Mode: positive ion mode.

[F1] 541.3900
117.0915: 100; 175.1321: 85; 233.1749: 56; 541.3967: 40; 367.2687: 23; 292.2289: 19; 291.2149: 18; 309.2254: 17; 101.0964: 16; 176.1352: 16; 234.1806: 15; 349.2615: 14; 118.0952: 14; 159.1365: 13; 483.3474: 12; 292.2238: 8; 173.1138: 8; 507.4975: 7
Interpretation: [M+H]+ of C27H56O10, probably PPG (9), CC(O)COC(C)COC(C)COC(C)COC(C)COC(C)COC(C)COC(C)COC(C)CO. Likely class: Organooxygen compounds. (p = 0.83). RT = 4.7 min.
Fragment ions: m/z 101.0964 C6H13O+; m/z 117.0915 C6H13O2+; m/z 159.1365 C9H19O2+; m/z 175.1321 C9H19O3+; m/z 233.1749 C12H25O4+; m/z 291.2149 C15H31O5+; m/z 309.2254 C15H33O6+; m/z 349.2615 C18H37O6+; m/z 367.2687 C18H39O7+; m/z 483.3474 C24H51O9+ (C3H6O lost); m/z 541.3967 precursor
Structure candidates for C27H56O10 [M+H]+, most likely first: 83% PPG (9), CC(O)COC(C)COC(C)COC(C)COC(C)COC(C)COC(C)COC(C)COC(C)CO; 17% none of these

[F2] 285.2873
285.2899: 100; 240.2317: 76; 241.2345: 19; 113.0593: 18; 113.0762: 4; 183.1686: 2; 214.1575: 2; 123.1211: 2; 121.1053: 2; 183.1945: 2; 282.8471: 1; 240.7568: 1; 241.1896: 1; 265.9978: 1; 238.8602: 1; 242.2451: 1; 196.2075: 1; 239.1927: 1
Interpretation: Ion C17H37N2O+, likely [M+H]+ of C17H36N2O; structure open. A better scan would help confirm this. (p = 0.76). RT = 4.6 min.
Fragment ions: m/z 240.2317 C15H30NO+ (C2H7N lost); m/z 285.2899 precursor
Structure candidates for C17H36N2O [M+H]+, most likely first: 13% N-[2-(dimethylamino)ethyl]tridecanamide, CCCCCCCCCCCCC(=O)NCCN(C)C; 7% N-[3-(Dimethylamino)propyl]dodecanamide, CCCCCCCCCCCC(=O)NCCCN(C)C; 6% N-[3-(ethylamino)propyl]dodecanamide, CCCCCCCCCCCC(=O)NCCCNCC; 74% none of these

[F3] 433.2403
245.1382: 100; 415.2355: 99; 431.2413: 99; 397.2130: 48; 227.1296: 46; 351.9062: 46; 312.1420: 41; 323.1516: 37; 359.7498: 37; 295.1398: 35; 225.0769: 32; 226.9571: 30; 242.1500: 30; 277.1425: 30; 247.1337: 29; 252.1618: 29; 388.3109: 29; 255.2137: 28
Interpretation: The ion is C21H37O9+. A better scan would help confirm this. RT = 4.3 min

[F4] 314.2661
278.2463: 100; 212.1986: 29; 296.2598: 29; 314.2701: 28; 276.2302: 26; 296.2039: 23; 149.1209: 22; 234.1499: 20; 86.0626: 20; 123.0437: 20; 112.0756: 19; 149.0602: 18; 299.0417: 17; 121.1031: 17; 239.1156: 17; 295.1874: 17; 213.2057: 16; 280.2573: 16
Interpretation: Best ion formula, uncertain: C18H36NO3+. RT = 4.5 min

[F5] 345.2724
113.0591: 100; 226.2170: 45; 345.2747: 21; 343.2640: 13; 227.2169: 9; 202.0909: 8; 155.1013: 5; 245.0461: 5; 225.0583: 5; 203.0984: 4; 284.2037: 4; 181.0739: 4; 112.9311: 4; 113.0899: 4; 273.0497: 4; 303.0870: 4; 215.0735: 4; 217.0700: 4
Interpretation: Best ion formula, uncertain: C18H37N2O4+. A better scan would help confirm this. (p = 0.72). RT = 4.6 min.
Fragment ions: m/z 113.0591 C6H9O2+; m/z 226.2170 C14H28NO+; m/z 345.2747 precursor
Structure candidates for C18H36N2O4 [M+H]+, most likely first: 32% CCCCCCCCCCCC(=O)NCCN(CCO)CC(=O)O; 68% none of these

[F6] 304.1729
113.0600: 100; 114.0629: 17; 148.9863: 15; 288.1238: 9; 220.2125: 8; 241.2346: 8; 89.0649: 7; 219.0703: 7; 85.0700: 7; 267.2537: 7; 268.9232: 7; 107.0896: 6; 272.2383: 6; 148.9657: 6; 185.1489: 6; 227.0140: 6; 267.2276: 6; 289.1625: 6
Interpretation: Best ion formula, uncertain: C14H26NO6+. A better scan would help confirm this. (p = 0.70). RT = 4.7 min.
Fragment ions: m/z 113.0600 C6H9O2+

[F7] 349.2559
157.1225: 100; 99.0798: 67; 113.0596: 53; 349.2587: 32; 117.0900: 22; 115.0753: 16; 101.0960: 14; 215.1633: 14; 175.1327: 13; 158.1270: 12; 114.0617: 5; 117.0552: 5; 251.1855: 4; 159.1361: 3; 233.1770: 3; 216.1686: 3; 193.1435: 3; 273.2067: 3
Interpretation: Best ion formula, uncertain: C18H37O6+. A better scan would help confirm this. (p = 0.84). RT = 4.6 min.
Fragment ions: m/z 99.0798 C6H11O+; m/z 101.0960 C6H13O+; m/z 113.0596 C6H9O2+; m/z 115.0753 C6H11O2+; m/z 117.0552 C5H9O3+; m/z 117.0900 C6H13O2+; m/z 157.1225 C9H17O2+; m/z 175.1327 C9H19O3+; m/z 215.1633 C12H23O3+; m/z 349.2587 precursor

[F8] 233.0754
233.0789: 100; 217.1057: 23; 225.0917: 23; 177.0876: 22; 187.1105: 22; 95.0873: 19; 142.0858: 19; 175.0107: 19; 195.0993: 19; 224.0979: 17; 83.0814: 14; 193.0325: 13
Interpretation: Best ion formula, uncertain: C11H14NaO4+. A better scan would help confirm this. RT = 4.4 min

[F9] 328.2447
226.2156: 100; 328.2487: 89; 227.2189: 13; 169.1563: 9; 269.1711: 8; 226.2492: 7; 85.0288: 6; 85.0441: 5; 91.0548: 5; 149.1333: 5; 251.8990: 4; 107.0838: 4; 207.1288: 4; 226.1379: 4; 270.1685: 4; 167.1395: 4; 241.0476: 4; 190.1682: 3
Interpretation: A weak lead: CAR 11:1, C18H33NO4, [M+H]+. A better scan would help confirm this. (p = 0.53). RT = 4.3 min.
Fragment ions: m/z 85.0288 C4H5O2+; m/z 91.0548 C7H7+; m/z 149.1333 C11H17+; m/z 226.2156 C14H28NO+; m/z 328.2487 precursor

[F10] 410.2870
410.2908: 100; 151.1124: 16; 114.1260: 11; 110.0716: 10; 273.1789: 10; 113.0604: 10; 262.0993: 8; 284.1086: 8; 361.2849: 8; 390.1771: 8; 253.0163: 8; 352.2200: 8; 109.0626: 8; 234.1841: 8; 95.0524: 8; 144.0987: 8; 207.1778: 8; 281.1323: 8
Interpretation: The ion is C21H41NNaO5+. This ion alone may not settle the call. RT = 4.5 min

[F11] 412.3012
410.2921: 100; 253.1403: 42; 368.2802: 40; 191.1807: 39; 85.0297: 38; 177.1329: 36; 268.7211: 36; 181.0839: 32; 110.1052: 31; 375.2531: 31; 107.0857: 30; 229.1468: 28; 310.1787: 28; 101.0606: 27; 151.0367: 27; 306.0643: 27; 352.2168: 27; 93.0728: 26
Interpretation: Best ion formula, uncertain: C23H42NO5+. A better scan would help confirm this. RT = 4.4 min

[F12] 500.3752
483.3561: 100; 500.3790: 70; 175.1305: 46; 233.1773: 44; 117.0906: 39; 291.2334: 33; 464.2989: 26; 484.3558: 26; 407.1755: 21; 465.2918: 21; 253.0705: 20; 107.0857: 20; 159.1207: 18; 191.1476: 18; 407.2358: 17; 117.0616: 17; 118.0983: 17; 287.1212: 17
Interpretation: The ion is C24H54NO9+. A better scan would help confirm this. RT = 4.4 min

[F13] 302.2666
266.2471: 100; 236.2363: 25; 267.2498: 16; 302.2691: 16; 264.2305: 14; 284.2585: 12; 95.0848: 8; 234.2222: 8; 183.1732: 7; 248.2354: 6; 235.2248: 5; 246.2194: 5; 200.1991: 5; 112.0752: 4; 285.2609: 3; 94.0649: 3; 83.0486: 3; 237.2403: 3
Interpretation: A weak lead: SPB 17:1;O3, C17H35NO3, [M+H]+. (p = 0.65). RT = 4.5 min.
Fragment ions: m/z 95.0848 C7H11+; m/z 183.1732 C12H23O+; m/z 200.1991 C12H26NO+; m/z 234.2222 C16H28N+ (CH8O3 lost); m/z 236.2363 C16H30N+ (CH6O3 lost); m/z 248.2354 C17H30N+ (3 H2O lost); m/z 266.2471 C17H32NO+ (2 H2O lost); m/z 284.2585 C17H34NO2+ (H2O lost); m/z 302.2691 precursor

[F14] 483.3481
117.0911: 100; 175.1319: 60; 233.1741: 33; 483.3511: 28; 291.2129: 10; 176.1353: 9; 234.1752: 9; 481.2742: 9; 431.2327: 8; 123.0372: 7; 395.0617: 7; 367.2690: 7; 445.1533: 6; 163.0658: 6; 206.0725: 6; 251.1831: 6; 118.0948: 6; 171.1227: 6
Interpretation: [M+H]+ of C24H50O9, probably PPG (8), CC(O)COC(C)COC(C)COC(C)COC(C)COC(C)COC(C)COC(C)CO. (p = 0.82). RT = 4.4 min.
Fragment ions: m/z 117.0911 C6H13O2+; m/z 175.1319 C9H19O3+; m/z 233.1741 C12H25O4+; m/z 251.1831 C12H27O5+; m/z 367.2690 C18H39O7+; m/z 483.3511 precursor
Structure candidates for C24H50O9 [M+H]+, most likely first: 82% PPG (8), CC(O)COC(C)COC(C)COC(C)COC(C)COC(C)COC(C)COC(C)CO; 18% none of these

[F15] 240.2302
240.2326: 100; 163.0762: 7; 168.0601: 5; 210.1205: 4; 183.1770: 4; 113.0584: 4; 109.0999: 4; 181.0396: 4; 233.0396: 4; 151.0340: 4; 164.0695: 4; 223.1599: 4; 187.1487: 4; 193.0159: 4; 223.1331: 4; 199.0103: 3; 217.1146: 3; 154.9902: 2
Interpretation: Best ion formula, uncertain: C15H30NO+. A better scan would help confirm this. RT = 4.7 min

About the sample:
Sample origin: Homo sapiens
Acquired on: maXis
Method: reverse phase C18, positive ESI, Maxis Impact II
Clinical group: healthy
Time: Week 4
Material: skin swab, armpit
Study: Lululemon clothes study
